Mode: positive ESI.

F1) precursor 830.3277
- 85.0290 | 481 [C4H5O2+]
- 105.0186 | 292 [C3H5O4+]
- 109.1016 | 114 [C8H13+]
- 127.0391 | 250 [C6H7O3+]
- 133.1012 | 151 [C10H13+]
- 145.0496 | 168 [C6H9O4+]
- 151.1120 | 111 [C10H15O+]
- 167.1430 | 84 [C11H19O+]
- 173.1323 | 204 [C13H17+]
- 191.1431 | 303 [C13H19O+]
- 209.1537 | 999 [C13H21O2+]
- 227.1638 | 87 [C13H23O3+]
- 231.0501 | 226 [C9H11O7+]
- 249.0609 | 89 [C9H13O8+]
ID: Likely formula C34H52O22 ([M+NH4]+, ion C34H56NO22+). Confidence 0.83. It comes off at 251 s.

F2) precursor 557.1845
- 82.8835 | 31
- 209.0805 | 90 [C11H13O4+]
- 210.0840 | 67
- 225.0760 | 134 [C11H13O5+]
- 226.0793 | 111
- 234.0870 | 60
- 309.1287 | 51
- 471.1841 | 150 [C20H32NaO11+ loss of C3H2O3]
- 480.1099 | 29
- 513.1940 | 959 [C22H34NaO12+ loss of CO2]
- 557.1837 | 999 [precursor]
ID: Tentative composition C23H34NaO14+. Confidence 0.81. It comes off at 252 s.

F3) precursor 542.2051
- 133.0649 | 235 [C9H9O+]
- 137.0597 | 851 [C8H9O2+]
- 149.0597 | 56 [C9H9O2+]
- 151.0754 | 95 [C9H11O2+]
- 163.0753 | 534 [C10H11O2+]
- 177.0548 | 52 [C10H9O3+]
- 181.0858 | 46 [C10H13O3+]
- 193.0860 | 248 [C11H13O3+]
- 203.1066 | 88 [C13H15O2+]
- 209.0809 | 252 [C11H13O4+]
- 211.0965 | 999 [C11H15O4+]
- 223.0424 | 57 [C11H11O3S+]
- 295.1329 | 289 [C19H19O3+]
- 327.1590 | 392 [C20H23O4+]
ID: Tentative composition C25H36NO10S+. A better scan would help confirm this. Confidence 0.79. It comes off at 253 s.

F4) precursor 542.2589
- 133.0649 | 261 [C9H9O+]
- 137.0597 | 999 [C8H9O2+]
- 149.0597 | 53 [C9H9O2+]
- 151.0754 | 97 [C9H11O2+]
- 163.0753 | 565 [C10H11O2+]
- 189.0910 | 60 [C12H13O2+]
- 193.0860 | 153 [C11H13O3+]
- 203.1066 | 107 [C13H15O2+]
- 209.0808 | 266 [C11H13O4+]
- 211.0965 | 854 [C11H15O4+]
- 263.1068 | 51 [C18H15O2+]
- 295.1328 | 520 [C19H19O3+]
- 327.1590 | 894
- 345.1696 | 100 [C20H25O5+]
ID: [M+NH4]+ of C26H36O11; a weak lead is Secoisolariciresinol monoglucoside, COc1cc(CC(CO)C(COC2OC(CO)C(O)C(O)C2O)Cc2ccc(O)c(OC)c2)ccc1O or something close to it. Class: Lignan glycosides. Confidence 0.52. It comes off at 254 s.
Possible structures for C26H36O11 [M+NH4]+ (probability): 41% Secoisolariciresinol monoglucoside, COc1cc(CC(CO)C(COC2OC(CO)C(O)C(O)C2O)Cc2ccc(O)c(OC)c2)ccc1O; 11% COc1cc(CC(CO)C(CO)Cc2ccc(OC3OC(CO)C(O)C(O)C3O)c(OC)c2)ccc1O; 48% other

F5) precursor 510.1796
- 93.0340 | 51 [C6H5O+]
- 121.0650 | 34
- 125.0598 | 32
- 149.0599 | 112 [C9H9O2+]
- 153.0908 | 64 [C9H13O2+]
- 177.0547 | 191 [C10H9O3+]
- 181.0861 | 196 [C10H13O3+]
- 193.0319 | 50 [C10H9O2S+]
- 209.0809 | 999 [C11H13O4+]
ID: Tentative composition C24H32NO9S+. A better scan would help confirm this. Confidence 0.77. It comes off at 256 s.

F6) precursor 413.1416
- 131.0493 | 37
- 143.0321 | 42 [C4H8NaO4+]
- 185.0424 | 136 [C6H10NaO5+]
- 189.1250 | 63 [C11H18NaO+]
- 203.0527 | 999 [C6H12NaO6+]
- 233.1149 | 254 [C12H18NaO3+]
- 251.1253 | 919 [C12H20NaO4+]
- 327.1400 | 52
- 369.1519 | 257 [C16H26NaO8+ loss of CO2]
- 395.1678 | 418
ID: Tentative composition C17H26NaO10+. Confidence 0.52. It comes off at 257 s.

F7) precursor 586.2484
- 93.0341 | 38
- 149.0598 | 111 [C9H9O2+]
- 153.0910 | 58 [C9H13O2+]
- 161.0596 | 105 [C10H9O2+]
- 177.0546 | 164 [C10H9O3+]
- 181.0859 | 178 [C10H13O3+]
- 191.0704 | 96 [C11H11O3+]
- 193.0860 | 105 [C11H13O3+]
- 209.0808 | 999 [C11H13O4+]
ID: [M+NH4]+ of C27H36O13; a weak lead is Citrusin B, COc1cc(C(O)C(CO)Oc2c(OC)cc(C=CCO)cc2OC)ccc1OC1OC(CO)C(O)C(O)C1O or something close to it. Confidence 0.52. It comes off at 258 s.
Possible structures for C27H36O13 [M+NH4]+ (probability): 30% Citrusin B, COc1cc(C(O)C(CO)Oc2c(OC)cc(C=CCO)cc2OC)ccc1OC1OC(CO)C(O)C(O)C1O; 11% Guaiacylglycerol beta-sinapyl ether 7-O-glucoside, COc1cc(C(OC2OC(CO)C(O)C(O)C2O)C(CO)Oc2c(OC)cc(C=CCO)cc2OC)ccc1O; 3% COc1cc(C(O)C(CO)Oc2c(OC)cc(C=CCOC3OC(CO)C(O)C(O)C3O)cc2OC)ccc1O; 56% other

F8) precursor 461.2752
- 162.0914 | 38
- 191.1179 | 999 [C11H15N2O+]
- 248.1395 | 64 [C13H18N3O2+]
- 259.1803 | 48 [C16H23N2O+]
- 304.2019 | 427 [C17H26N3O2+]
- 332.1966 | 93 [C18H26N3O3+]
- 389.2182 | 131 [C20H29N4O4+ loss of C4H8O]
- 443.2656 | 118 [C24H35N4O4+ loss of H2O]
- 461.2775 | 155 [precursor]
ID: [M+H]+ of C24H36N4O5; a weak lead is CCC(C)C1NC(=O)C(N)Cc2cc(ccc2OC)C=CNC(=O)C(C(C)(O)CC)NC1=O or something close to it. Class: Polypeptides. Confidence 0.52. It comes off at 258 s.
Possible structures for C24H36N4O5 [M+H]+ (probability): 37% CCC(C)C1NC(=O)C(N)Cc2cc(ccc2OC)C=CNC(=O)C(C(C)(O)CC)NC1=O; 63% other

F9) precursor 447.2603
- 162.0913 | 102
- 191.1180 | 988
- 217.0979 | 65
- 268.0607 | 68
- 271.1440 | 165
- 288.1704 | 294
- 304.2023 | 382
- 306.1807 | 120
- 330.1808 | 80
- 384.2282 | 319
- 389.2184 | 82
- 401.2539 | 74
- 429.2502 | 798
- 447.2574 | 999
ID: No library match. Tentative formulas, best first: C23H35N4O5+ (score 0.79, explains 80%). Top candidate: [M+H]+ of C23H34N4O5. If C23H35N4O5+: fragment formulas: 429.2502 C23H33N4O4+, 389.2184 C20H29N4O4+, 384.2282 C22H30N3O3+, 330.1808 C18H24N3O3+, 304.2023 C17H26N3O2+, 288.1704 C16H22N3O2+, 271.1440 C16H19N2O2+, 217.0979 C12H13N2O2+, 191.1180 C11H15N2O+, 162.0913 C10H12NO+. Mass differences fit H2O to 429.2502. It comes off at 259 s.

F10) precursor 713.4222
- 81.0706 | 50 [C6H9+]
- 84.0815 | 223 [C5H10N+]
- 123.1171 | 426 [C9H15+]
- 159.0653 | 71 [C7H11O4+]
- 166.1592 | 216 [C11H20N+]
- 216.1233 | 999 [C10H18NO4+]
- 255.1589 | 62 [C14H23O4+]
- 285.1812 | 178 [C14H25N2O4+]
- 298.2011 | 976 [C16H28NO4+]
- 298.2347 | 63
- 499.3006 | 598
- 566.6257 | 48
- 669.3333 | 65
- 713.4235 | 611 [precursor]
ID: Tentative composition C36H61N2O12+. Confidence 0.67. It comes off at 260 s.

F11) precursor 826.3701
- 137.0964 | 30
- 161.0960 | 105 [C11H13O+]
- 165.0912 | 430 [C10H13O2+]
- 189.0907 | 39
- 207.1017 | 865 [C12H15O3+]
- 225.1122 | 999 [C12H17O4+]
- 243.1228 | 185 [C12H19O5+]
ID: Likely formula C18H28O10 ([2M+NH4]+, ion C36H60NO20+). Another ion of the same compound would help confirm this. Confidence 0.88. It comes off at 262 s.

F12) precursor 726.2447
- 85.0290 | 999 [C4H5O2+]
- 87.0082 | 95 [C3H3O3+]
- 97.0287 | 154 [C5H5O2+]
- 105.0186 | 877 [C3H5O4+]
- 109.0287 | 160 [C6H5O2+]
- 127.0391 | 830 [C6H7O3+]
- 141.0182 | 150 [C6H5O4+]
- 145.0495 | 390 [C6H9O4+]
- 159.0289 | 148 [C6H7O5+]
- 189.0397 | 159 [C7H9O6+]
- 213.0394 | 117 [C9H9O6+]
- 231.0500 | 531 [C9H11O7+]
- 249.0606 | 242 [C9H13O8+]
- 273.0602 | 126 [C11H13O8+]
ID: Likely formula C29H40O20 ([M+NH4]+, ion C29H44NO20+). Class: Organooxygen compounds. Confidence 0.86. It comes off at 263 s.

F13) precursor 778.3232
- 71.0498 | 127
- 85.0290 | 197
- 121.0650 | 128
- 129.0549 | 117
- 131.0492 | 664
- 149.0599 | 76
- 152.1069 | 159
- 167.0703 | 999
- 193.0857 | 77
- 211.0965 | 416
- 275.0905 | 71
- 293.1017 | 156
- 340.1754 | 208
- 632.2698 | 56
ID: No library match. No formula scored well. By mass alone: 152.1069 C9H14NO+, 129.0549 C6H9O3+, 121.0650 C8H9O+, 85.0290 C4H5O2+. It comes off at 266 s.

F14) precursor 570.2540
- 167.0703 | 135 [C9H11O3+]
- 181.0859 | 315 [C10H13O3+]
- 189.0910 | 251 [C12H13O2+]
- 207.1015 | 82 [C12H15O3+]
- 285.1121 | 113 [C17H17O4+]
- 311.1277 | 46 [C19H19O4+]
- 315.1227 | 70 [C18H19O5+]
- 317.1383 | 235 [C18H21O5+]
- 329.1379 | 34
- 331.1538 | 55 [C19H23O5+]
- 343.1539 | 287 [C20H23O5+]
- 361.1644 | 999 [C20H25O6+]
ID: [M+NH4]+ of C27H36O12; a weak lead is COc1cc(C2Oc3c(OC)cc(CCCO)cc3C2COC2OC(CO)C(O)C(O)C2O)cc(OC)c1O or something close to it. Class: 2-arylbenzofuran flavonoids. Confidence 0.52. It comes off at 266 s.

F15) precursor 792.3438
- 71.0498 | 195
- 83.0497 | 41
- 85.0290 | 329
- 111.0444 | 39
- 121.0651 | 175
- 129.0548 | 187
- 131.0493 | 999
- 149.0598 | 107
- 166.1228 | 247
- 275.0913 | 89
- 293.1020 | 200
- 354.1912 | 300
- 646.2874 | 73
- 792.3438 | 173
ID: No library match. No formula scored well. By mass alone: 166.1228 C10H16NO+, 129.0548 C6H9O3+, 121.0651 C8H9O+, 85.0290 C4H5O2+. It comes off at 268 s.

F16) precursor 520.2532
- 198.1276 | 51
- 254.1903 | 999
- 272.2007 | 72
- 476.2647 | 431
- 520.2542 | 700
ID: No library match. Tentative formulas, best first: C27H38NO9+ (score 0.32, explains 100%). Mass differences fit CO2 to 476.2647. It comes off at 270 s.

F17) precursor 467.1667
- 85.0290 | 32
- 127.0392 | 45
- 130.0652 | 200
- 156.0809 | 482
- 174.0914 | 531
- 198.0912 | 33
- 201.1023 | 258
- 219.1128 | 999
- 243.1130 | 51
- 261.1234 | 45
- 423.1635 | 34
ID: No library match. Tentative formulas, best first: C21H27N2O10+ (score 0.28, explains 91%). By mass alone: 156.0809 C11H10N+, 130.0652 C9H8N+. It comes off at 271 s.

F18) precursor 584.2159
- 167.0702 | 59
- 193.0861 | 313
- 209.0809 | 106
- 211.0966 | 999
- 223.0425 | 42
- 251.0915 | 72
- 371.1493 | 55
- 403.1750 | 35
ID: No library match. Tentative formulas, best first: C27H38NO11S+ (score 0.24, explains 97%). It comes off at 274 s.

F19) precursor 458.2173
- 73.0291 | 203 [C3H5O2+]
- 195.0653 | 259 [C10H11O4+]
- 327.1227 | 47 [C19H19O5+]
- 369.1334 | 136 [C21H21O6+ loss of C4H11NO]
- 381.1332 | 999 [C22H21O6+ loss of C3H11NO]
- 399.1439 | 981 [C22H23O7+ loss of C3H9N]
- 458.2175 | 532 [precursor]
ID: Tentative composition C25H32NO7+. Confidence 0.80. It comes off at 274 s.
Possible structures for C25H32NO7 [M]+ (probability): 12% COc1cc(C2Oc3c(OC)cc(C=CC(=O)OCC[N+](C)(C)C)cc3C2CO)ccc1O (in silico); 88% other

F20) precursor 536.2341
- 85.0290 | 366 [C4H5O2+]
- 97.0289 | 90 [C5H5O2+]
- 127.0392 | 157 [C6H7O3+]
- 145.0496 | 314 [C6H9O4+]
- 154.0624 | 47
- 163.0603 | 70 [C6H11O5+]
- 163.0755 | 163 [C10H11O2+]
- 195.1017 | 999 [C11H15O3+]
ID: [M+NH4]+ of C23H34O13; a weak lead is C=CCc1cc(OC)c(OC2OC(COC3OC(CO)C(O)C(O)C3O)C(O)C(O)C2O)c(OC)c1 or something close to it. Confidence 0.52. It comes off at 275 s.
Possible structures for C23H34O13 [M+NH4]+ (probability): 23% C=CCc1cc(OC)c(OC2OC(COC3OC(CO)C(O)C(O)C3O)C(O)C(O)C2O)c(OC)c1; 77% other

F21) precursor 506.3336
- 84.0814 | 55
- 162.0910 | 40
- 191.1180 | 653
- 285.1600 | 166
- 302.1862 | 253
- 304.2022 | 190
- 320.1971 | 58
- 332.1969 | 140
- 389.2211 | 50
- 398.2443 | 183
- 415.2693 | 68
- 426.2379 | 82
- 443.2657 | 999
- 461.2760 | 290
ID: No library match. No formula scored well. Mass differences fit C2H7N to 461.2760. By mass alone: 84.0814 C5H10N+. It comes off at 278 s.

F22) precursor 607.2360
- 185.0421 | 8 [C6H10NaO5+]
- 189.0523 | 26 [C9H10NaO3+]
- 233.0785 | 30 [C11H14NaO4+]
- 234.0863 | 50 [C11H15NaO4+•]
- 247.0940 | 10 [C12H16NaO4+]
- 352.1143 | 9
- 365.1206 | 45 [C16H22NaO8+]
- 379.1363 | 116 [C17H24NaO8+]
- 395.1315 | 61 [C17H24NaO9+]
- 415.1725 | 13 [C21H28NaO7+]
- 444.1747 | 23
- 445.1835 | 180 [C22H30NaO8+]
- 577.2256 | 19 [C27H38NaO12+ loss of CH2O]
- 607.2363 | 999 [precursor]
ID: [M+Na]+ of C28H40O13; a weak lead is COc1cc(CCCO)cc(OC)c1OC(CO)Cc1cc(OC)c(OC2OC(CO)C(O)C(O)C2O)c(OC)c1 or something close to it. Class: Lignan glycosides. Confidence 0.52. It comes off at 280 s.
Possible structures for C28H40O13 [M+Na]+ (probability): 52% COc1cc(CCCO)cc(OC)c1OC(CO)Cc1cc(OC)c(OC2OC(CO)C(O)C(O)C2O)c(OC)c1; 48% other

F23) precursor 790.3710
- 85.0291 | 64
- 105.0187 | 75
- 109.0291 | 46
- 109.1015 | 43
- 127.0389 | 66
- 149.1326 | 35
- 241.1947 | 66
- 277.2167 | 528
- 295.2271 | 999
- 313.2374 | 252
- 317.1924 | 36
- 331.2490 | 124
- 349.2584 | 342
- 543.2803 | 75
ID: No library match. No formula scored well. By mass alone: 127.0389 C6H7O3+, 105.0187 C3H5O4+. It comes off at 283 s.

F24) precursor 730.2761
- 85.0290 | 999 [C4H5O2+]
- 97.0289 | 168 [C5H5O2+]
- 105.0186 | 585 [C3H5O4+]
- 109.0287 | 172 [C6H5O2+]
- 109.1015 | 338 [C8H13+]
- 127.0392 | 591 [C6H7O3+]
- 141.0184 | 168 [C6H5O4+]
- 145.0497 | 338 [C6H9O4+]
- 159.0289 | 162 [C6H7O5+]
- 189.0393 | 139 [C7H9O6+]
- 213.0393 | 115 [C9H9O6+]
- 231.0500 | 377 [C9H11O7+]
- 249.0605 | 200 [C9H13O8+]
- 273.0597 | 129
ID: Likely formula C29H44O20 ([M+NH4]+, ion C29H48NO20+). Confidence 0.79. It comes off at 287 s.

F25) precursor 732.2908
- 85.0290 | 999 [C4H5O2+]
- 97.0288 | 131 [C5H5O2+]
- 105.0186 | 612 [C3H5O4+]
- 109.0287 | 159 [C6H5O2+]
- 127.0391 | 634 [C6H7O3+]
- 141.0183 | 202 [C6H5O4+]
- 145.0496 | 324 [C6H9O4+]
- 159.0289 | 145 [C6H7O5+]
- 189.0394 | 135 [C7H9O6+]
- 213.0394 | 105 [C9H9O6+]
- 231.0500 | 373 [C9H11O7+]
- 249.0605 | 198 [C9H13O8+]
- 273.0605 | 127 [C11H13O8+]
- 389.0718 | 87 [C15H17O12+]
ID: Likely formula C29H46O20 ([M+NH4]+, ion C29H50NO20+). Class: Organooxygen compounds. Confidence 0.85. It comes off at 297 s.

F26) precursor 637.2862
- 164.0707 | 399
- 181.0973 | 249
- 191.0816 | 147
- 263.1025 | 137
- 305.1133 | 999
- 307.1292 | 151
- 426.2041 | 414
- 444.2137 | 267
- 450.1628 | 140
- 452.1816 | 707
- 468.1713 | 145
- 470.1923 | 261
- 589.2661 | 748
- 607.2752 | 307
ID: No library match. Tentative formulas, best first: C33H41N4O9+ (score 0.14, explains 91%). It comes off at 298 s.

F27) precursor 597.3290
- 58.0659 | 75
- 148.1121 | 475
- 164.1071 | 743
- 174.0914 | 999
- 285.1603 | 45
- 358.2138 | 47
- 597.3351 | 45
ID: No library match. No formula scored well. By mass alone: 164.1071 C10H14NO+, 148.1121 C10H14N+. It comes off at 301 s.

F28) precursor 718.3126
- 69.0342 | 55 [C4H5O+]
- 85.0290 | 458 [C4H5O2+]
- 87.0082 | 126 [C3H3O3+]
- 97.0289 | 173 [C5H5O2+]
- 105.0187 | 999 [C3H5O4+]
- 109.0289 | 199 [C6H5O2+]
- 127.0392 | 754 [C6H7O3+]
- 145.0497 | 435 [C6H9O4+]
- 159.0287 | 70 [C6H7O5+]
- 189.0398 | 42 [C7H9O6+]
- 213.0392 | 116 [C9H9O6+]
- 231.0501 | 487 [C9H11O7+]
- 249.0605 | 274 [C9H13O8+]
- 393.1008 | 37
ID: Likely formula C29H48O19 ([M+NH4]+, ion C29H52NO19+). Class: Organooxygen compounds. Confidence 0.81. It comes off at 303 s.

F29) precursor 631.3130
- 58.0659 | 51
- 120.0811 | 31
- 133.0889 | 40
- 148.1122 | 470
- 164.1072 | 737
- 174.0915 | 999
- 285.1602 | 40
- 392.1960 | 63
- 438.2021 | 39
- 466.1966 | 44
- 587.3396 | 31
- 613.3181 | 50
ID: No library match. No formula scored well. By mass alone: 164.1072 C10H14NO+, 148.1122 C10H14N+. It comes off at 305 s.

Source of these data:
Study organism: Viridiplantae
Instrument: Orbitrap Fusion
Setting: botanical garden, adult live plants
Title: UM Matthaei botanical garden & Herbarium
